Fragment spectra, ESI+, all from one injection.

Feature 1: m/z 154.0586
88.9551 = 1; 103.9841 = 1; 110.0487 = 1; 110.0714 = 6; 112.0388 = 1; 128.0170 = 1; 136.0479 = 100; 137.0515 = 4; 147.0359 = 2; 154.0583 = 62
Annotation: Likely Creatine, CN(CC(=O)O)C(=N)N (C4H9N3O2, [M+Na]+). Retention time: 20 s.
Peak assignments: 136.0479 C4H7N3NaO+ (H2O lost); 154.0583 C4H9N3NaO2+ precursor
Possible structures for C4H9N3O2 [M+Na]+ (probability): Creatine, CN(CC(=O)O)C(=N)N 0.77; 2-carbamimidamidopropanoic acid, CC(NC(=N)N)C(=O)O 0.05; none of these 0.18

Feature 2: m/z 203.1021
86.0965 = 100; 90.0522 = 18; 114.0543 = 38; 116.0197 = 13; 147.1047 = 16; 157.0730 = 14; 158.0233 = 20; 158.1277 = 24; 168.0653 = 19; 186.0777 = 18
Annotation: Tentative composition C8H15N2O4+. Retention time: 42 s.
Peak assignments: 86.0965 C5H12N+ (C3H3NO4 lost); 114.0543 C5H8NO2+ (C3H7NO2 lost); 168.0653 C8H10NO3+ (H2O + NH3 lost); 186.0777 C8H12NO4+ (NH3 lost)

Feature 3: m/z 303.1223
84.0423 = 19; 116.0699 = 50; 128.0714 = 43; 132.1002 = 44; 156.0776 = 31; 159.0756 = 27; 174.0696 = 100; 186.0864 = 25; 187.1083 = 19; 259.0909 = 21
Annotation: Low-mass fragments fit 116.0699 C5H10NO2+. Tentative formulas, best first: C11H20N4O4P+ 0.10. Retention time: 43 s.

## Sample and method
Source: Mus musculus
Mass spectrometer: maXis
Extract: ethanol-water (9:1)
Method: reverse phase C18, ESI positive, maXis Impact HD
Health: NASH, obesity, HCC, ABX
Strain: C57Bl/6
Antibiotics: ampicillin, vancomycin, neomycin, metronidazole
Material: feces
Time: 11 months
Treatment: high-fat diet
Dataset: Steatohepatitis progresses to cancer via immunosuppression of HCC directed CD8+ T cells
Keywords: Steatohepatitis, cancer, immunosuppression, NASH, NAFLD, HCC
